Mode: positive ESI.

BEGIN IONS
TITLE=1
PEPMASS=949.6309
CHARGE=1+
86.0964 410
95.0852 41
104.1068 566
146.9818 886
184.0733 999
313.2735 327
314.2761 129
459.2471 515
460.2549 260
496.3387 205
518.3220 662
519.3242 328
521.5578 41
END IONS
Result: By mass alone: 104.1068 C5H14NO+, 86.0964 C5H12N+. Often a marker: 104.1068 (choline); isomers are possible. RT 429 s.

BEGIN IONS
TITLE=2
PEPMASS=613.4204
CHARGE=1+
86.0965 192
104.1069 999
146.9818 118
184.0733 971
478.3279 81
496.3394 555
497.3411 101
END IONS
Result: By mass alone: 104.1069 C5H14NO+, 86.0965 C5H12N+. Often a marker: 104.1069 (choline); isomers are possible. RT 436 s.

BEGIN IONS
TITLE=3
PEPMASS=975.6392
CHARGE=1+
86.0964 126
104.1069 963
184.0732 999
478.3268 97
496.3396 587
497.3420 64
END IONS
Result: By mass alone: 104.1069 C5H14NO+, 86.0964 C5H12N+. Often a marker: 104.1069 (choline); isomers are possible. RT 438 s.

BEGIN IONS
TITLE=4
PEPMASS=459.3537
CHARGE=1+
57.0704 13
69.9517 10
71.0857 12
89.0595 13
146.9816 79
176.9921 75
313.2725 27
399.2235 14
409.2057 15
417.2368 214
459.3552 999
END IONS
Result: By mass alone: 89.0595 C4H9O2+, 71.0857 C5H11+, 57.0704 C4H9+. RT 439 s.

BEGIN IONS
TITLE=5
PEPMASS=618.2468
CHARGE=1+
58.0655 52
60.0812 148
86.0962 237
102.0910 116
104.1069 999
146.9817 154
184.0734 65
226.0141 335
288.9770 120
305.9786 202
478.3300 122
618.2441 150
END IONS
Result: Tentative formulas, best first: C24H41N3NaO14+ (score 0.18, explains 81%). By mass alone: 104.1069 C5H14NO+, 86.0962 C5H12N+, 60.0812 C3H10N+, 58.0655 C3H8N+. Often a marker: 104.1069 (choline); isomers are possible. RT 440 s.

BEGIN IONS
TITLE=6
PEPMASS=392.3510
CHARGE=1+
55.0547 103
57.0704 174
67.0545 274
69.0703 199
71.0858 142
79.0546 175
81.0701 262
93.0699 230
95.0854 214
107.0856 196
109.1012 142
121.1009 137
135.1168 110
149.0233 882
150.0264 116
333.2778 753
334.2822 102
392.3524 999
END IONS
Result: Ion C25H46NO2+, likely [M]+ of C25H46NO2; structure open. Confidence 0.91. RT 442 s.
Assigned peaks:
55.0547 C4H7+
57.0704 C4H9+
67.0545 C5H7+
69.0703 C5H9+
71.0858 C5H11+
79.0546 C6H7+
81.0701 C6H9+
93.0699 C7H9+
95.0854 C7H11+
107.0856 C8H11+
109.1012 C8H13+
121.1009 C9H13+
135.1168 C10H15+
333.2778 C22H37O2+
392.3524 precursor

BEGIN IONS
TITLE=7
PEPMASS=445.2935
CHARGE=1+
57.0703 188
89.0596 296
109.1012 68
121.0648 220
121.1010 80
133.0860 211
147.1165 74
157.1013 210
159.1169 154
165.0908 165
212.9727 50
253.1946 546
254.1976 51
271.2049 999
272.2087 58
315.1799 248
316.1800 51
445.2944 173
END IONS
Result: Ion formula probably C27H41O5+. Class: Steroids and steroid derivatives. Confidence 0.77. RT 442 s.
Assigned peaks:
57.0703 C4H9+
109.1012 C8H13+
121.0648 C8H9O+
121.1010 C9H13+
147.1165 C11H15+
157.1013 C12H13+
159.1169 C12H15+
165.0908 C10H13O2+
253.1946 C19H25+
271.2049 C19H27O+
445.2944 precursor

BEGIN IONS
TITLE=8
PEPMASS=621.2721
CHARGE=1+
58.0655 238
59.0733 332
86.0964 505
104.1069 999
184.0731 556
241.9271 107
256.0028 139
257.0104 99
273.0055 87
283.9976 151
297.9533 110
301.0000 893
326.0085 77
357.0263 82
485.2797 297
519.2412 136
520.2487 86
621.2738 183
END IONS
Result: By mass alone: 104.1069 C5H14NO+, 86.0964 C5H12N+, 58.0655 C3H8N+. Often a marker: 104.1069 (choline); isomers are possible. RT 444 s.

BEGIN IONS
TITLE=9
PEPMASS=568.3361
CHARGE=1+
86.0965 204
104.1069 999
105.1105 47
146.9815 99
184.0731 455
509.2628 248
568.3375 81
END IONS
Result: Ion C28H52NNaO7P+, likely [M+Na]+ of C28H52NO7P; structure open. Confidence 0.70. RT 447 s.
Assigned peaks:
86.0965 C5H12N+
104.1069 C5H14NO+
146.9815 C2H5NaO4P+
509.2628 C25H43NaO7P+
568.3375 precursor

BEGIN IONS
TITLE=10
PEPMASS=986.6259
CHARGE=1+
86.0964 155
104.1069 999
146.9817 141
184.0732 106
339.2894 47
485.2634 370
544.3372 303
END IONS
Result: By mass alone: 104.1069 C5H14NO+, 86.0964 C5H12N+. Often a marker: 104.1069 (choline); isomers are possible. RT 448 s.

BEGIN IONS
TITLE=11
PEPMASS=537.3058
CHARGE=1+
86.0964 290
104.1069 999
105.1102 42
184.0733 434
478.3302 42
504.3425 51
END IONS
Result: By mass alone: 104.1069 C5H14NO+, 86.0964 C5H12N+. Often a marker: 104.1069 (choline); isomers are possible. RT 448 s.

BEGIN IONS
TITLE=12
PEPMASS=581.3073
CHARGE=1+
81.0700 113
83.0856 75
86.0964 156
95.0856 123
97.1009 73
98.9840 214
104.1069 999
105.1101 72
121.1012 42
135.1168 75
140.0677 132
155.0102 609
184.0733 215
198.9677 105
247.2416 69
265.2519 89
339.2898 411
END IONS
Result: By mass alone: 135.1168 C10H15+, 104.1069 C5H14NO+, 97.1009 C7H13+, 95.0856 C7H11+, 86.0964 C5H12N+, 83.0856 C6H11+, 81.0700 C6H9+. Often a marker: 104.1069 (choline); isomers are possible. RT 449 s.

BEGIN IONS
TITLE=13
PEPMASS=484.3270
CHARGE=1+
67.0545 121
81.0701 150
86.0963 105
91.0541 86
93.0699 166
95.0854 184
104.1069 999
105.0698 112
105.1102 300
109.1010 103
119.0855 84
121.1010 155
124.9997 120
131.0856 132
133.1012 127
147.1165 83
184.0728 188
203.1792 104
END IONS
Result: Ion formula probably C26H46NO7+. Confidence 0.76. RT 450 s.
Assigned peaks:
67.0545 C5H7+
81.0701 C6H9+
91.0541 C7H7+
93.0699 C7H9+
95.0854 C7H11+
105.0698 C8H9+
109.1010 C8H13+
119.0855 C9H11+
121.1010 C9H13+
131.0856 C10H11+
133.1012 C10H13+
147.1165 C11H15+
184.0728 C9H12O4+•
203.1792 C15H23+

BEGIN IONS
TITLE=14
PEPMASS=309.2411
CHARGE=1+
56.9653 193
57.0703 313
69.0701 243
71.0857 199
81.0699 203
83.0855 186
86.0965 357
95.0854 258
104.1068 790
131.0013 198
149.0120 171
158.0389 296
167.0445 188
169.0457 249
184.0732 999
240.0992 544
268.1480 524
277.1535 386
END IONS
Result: By mass alone: 104.1068 C5H14NO+, 95.0854 C7H11+, 86.0965 C5H12N+, 83.0855 C6H11+, 81.0699 C6H9+, 71.0857 C5H11+, 69.0701 C5H9+, 57.0703 C4H9+. Often a marker: 104.1068 (choline); isomers are possible. RT 453 s.

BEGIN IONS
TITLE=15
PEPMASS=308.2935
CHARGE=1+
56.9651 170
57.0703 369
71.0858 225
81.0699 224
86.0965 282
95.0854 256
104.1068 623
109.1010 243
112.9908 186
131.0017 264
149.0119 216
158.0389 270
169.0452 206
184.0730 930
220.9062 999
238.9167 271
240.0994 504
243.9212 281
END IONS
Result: By mass alone: 109.1010 C8H13+, 104.1068 C5H14NO+, 95.0854 C7H11+, 86.0965 C5H12N+, 81.0699 C6H9+, 71.0858 C5H11+, 57.0703 C4H9+. Often a marker: 104.1068 (choline); isomers are possible. RT 456 s.

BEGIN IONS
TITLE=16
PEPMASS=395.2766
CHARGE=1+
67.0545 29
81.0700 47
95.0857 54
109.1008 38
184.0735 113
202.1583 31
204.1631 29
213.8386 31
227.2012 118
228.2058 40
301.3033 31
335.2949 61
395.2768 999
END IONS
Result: By mass alone: 109.1008 C8H13+, 95.0857 C7H11+, 81.0700 C6H9+, 67.0545 C5H7+. RT 459 s.

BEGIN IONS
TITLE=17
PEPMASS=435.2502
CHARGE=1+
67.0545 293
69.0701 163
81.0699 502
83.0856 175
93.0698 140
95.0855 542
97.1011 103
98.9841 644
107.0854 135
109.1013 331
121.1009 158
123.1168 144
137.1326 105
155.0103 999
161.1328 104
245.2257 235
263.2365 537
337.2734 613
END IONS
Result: A weak lead: LPA 18:2, C21H39O7P, [M+H]+. Confidence 0.51. RT 461 s.
Assigned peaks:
67.0545 C5H7+
69.0701 C5H9+
81.0699 C6H9+
83.0856 C6H11+
93.0698 C7H9+
95.0855 C7H11+
97.1011 C7H13+
98.9841 H4O4P+
107.0854 C8H11+
109.1013 C8H13+
121.1009 C9H13+
123.1168 C9H15+
137.1326 C10H17+
155.0103 C3H8O5P+
161.1328 C12H17+
245.2257 C18H29+
263.2365 C18H31O+
337.2734 C21H37O3+

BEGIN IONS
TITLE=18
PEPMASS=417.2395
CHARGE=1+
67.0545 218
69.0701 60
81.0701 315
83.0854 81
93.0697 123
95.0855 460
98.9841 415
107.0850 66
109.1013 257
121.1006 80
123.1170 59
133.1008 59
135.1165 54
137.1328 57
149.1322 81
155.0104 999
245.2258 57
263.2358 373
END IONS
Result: Ion formula probably C21H38O6P+. Confidence 0.64. RT 461 s.
Chance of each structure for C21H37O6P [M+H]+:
0.43 CPA(18:2(9Z,12Z)/0:0), CCCCCC=CCC=CCCCCCCCC(=O)OCC1COP(=O)(O)O1
0.57 something else
Assigned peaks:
67.0545 C5H7+
69.0701 C5H9+
81.0701 C6H9+
83.0854 C6H11+
93.0697 C7H9+
95.0855 C7H11+
98.9841 H4O4P+
107.0850 C8H11+
109.1013 C8H13+
121.1006 C9H13+
123.1170 C9H15+
133.1008 C10H13+
135.1165 C10H15+
137.1328 C10H17+
149.1322 C11H17+
155.0104 C3H8O5P+
245.2258 C18H29+
263.2358 C18H31O+

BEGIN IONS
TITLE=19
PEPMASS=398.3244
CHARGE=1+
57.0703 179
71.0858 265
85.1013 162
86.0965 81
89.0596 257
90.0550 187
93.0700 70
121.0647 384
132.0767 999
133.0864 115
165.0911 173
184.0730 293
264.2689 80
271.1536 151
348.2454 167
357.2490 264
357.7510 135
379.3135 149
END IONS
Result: By mass alone: 133.0864 C6H13O3+, 121.0647 C8H9O+, 93.0700 C7H9+, 90.0550 C3H8NO2+, 89.0596 C4H9O2+, 86.0965 C5H12N+, 85.1013 C6H13+, 71.0858 C5H11+, 57.0703 C4H9+. Often a marker: 89.0596 (polyethylene glycol unit); isomers are possible. RT 468 s.

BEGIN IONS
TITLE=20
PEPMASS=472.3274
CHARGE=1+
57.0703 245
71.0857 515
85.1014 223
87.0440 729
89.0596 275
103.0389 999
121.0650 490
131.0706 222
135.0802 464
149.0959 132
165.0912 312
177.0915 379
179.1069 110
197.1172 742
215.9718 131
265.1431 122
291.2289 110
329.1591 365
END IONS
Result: Tentatively CCCCCCCCCc1ccc(OCCOCCOCCOCCOCC(=O)O)cc1 or a related isomer (C25H42O7, [M+NH4]+). Confidence 0.52. RT 469 s.
Chance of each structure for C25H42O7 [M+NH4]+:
0.11 CCCCCCCCCc1ccc(OCCOCCOCCOCCOCC(=O)O)cc1
0.09 CCC(C)CCC(CC)c1ccc(OCCOCCOCCOCCOCC(=O)O)cc1
0.05 CCCCCCC(C)(C)c1ccc(OCCOCCOCCOCCOCC(=O)O)cc1 (in silico)
0.75 something else
Assigned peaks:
57.0703 C4H9+
71.0857 C5H11+
85.1014 C6H13+
87.0440 C4H7O2+
103.0389 C4H7O3+
121.0650 C8H9O+
131.0706 C6H11O3+
135.0802 C9H11O+
149.0959 C10H13O+
165.0912 C10H13O2+
177.0915 C11H13O2+
179.1069 C11H15O2+
197.1172 C11H17O3+
329.1591 C16H25O7+

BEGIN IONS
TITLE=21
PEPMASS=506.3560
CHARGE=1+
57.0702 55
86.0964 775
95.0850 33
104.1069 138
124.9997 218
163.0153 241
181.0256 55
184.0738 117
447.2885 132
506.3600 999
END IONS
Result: By mass alone: 104.1069 C5H14NO+, 86.0964 C5H12N+, 57.0702 C4H9+. Often a marker: 104.1069 (choline); isomers are possible. RT 471 s.

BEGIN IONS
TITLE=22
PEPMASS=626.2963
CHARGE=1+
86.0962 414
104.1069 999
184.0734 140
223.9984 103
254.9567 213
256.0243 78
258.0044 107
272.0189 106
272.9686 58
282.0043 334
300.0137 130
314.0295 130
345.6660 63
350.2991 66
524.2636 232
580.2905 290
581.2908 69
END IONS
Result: Precursor loses CH2O2 to 580.2905. By mass alone: 104.1069 C5H14NO+, 86.0962 C5H12N+. Often a marker: 104.1069 (choline); isomers are possible. RT 476 s.

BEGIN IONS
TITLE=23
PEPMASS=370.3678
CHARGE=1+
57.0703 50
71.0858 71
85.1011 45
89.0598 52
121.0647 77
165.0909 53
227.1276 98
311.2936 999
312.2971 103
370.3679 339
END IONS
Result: Tentatively Choline stearate, CCCCCCCCCCCCCCCCCC(=O)OCC[N+](C)(C)C or a related isomer (C23H48NO2, [M]+). Confidence 0.52. RT 479 s.
Chance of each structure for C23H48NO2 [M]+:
0.46 Choline stearate, CCCCCCCCCCCCCCCCCC(=O)OCC[N+](C)(C)C
0.54 something else
Assigned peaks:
57.0703 C4H9+
71.0858 C5H11+
85.1011 C6H13+
311.2936 C20H39O2+
370.3679 precursor

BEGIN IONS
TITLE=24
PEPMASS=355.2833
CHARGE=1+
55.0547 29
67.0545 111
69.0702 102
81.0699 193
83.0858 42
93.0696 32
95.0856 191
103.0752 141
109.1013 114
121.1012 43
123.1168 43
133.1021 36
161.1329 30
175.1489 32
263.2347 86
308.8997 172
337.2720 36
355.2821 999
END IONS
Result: Ion formula probably C21H39O4+. Confidence 0.72. RT 492 s.
Assigned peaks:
55.0547 C4H7+
67.0545 C5H7+
69.0702 C5H9+
81.0699 C6H9+
83.0858 C6H11+
93.0696 C7H9+
95.0856 C7H11+
103.0752 C5H11O2+
109.1013 C8H13+
121.1012 C9H13+
123.1168 C9H15+
161.1329 C12H17+
175.1489 C13H19+
337.2720 C21H37O3+
355.2821 precursor

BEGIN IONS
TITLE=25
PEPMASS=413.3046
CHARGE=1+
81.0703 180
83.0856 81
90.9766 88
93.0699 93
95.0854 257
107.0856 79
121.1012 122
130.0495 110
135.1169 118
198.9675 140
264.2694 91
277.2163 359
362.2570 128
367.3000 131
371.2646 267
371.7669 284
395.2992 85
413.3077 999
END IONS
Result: Precursor loses CH2O2 to 367.3000. By mass alone: 135.1169 C10H15+, 130.0495 C5H8NO3+, 121.1012 C9H13+, 107.0856 C8H11+, 95.0854 C7H11+, 93.0699 C7H9+, 83.0856 C6H11+, 81.0703 C6H9+. RT 494 s.

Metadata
Sample origin: Homo sapiens
Mass spectrometer: Q Exactive
Study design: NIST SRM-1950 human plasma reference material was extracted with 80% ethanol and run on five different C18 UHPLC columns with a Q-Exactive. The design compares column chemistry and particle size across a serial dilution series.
Run details: material: serum (NIST SRM 1950); extract: 80% ethanol; dose: dilution factor 1; method: Kinetex 1.3 um C18
Title: NIST Standard Reference Material Human Serum - Column Comparability
Tags: GNPS, NIST, Serum, Chromatography
Repository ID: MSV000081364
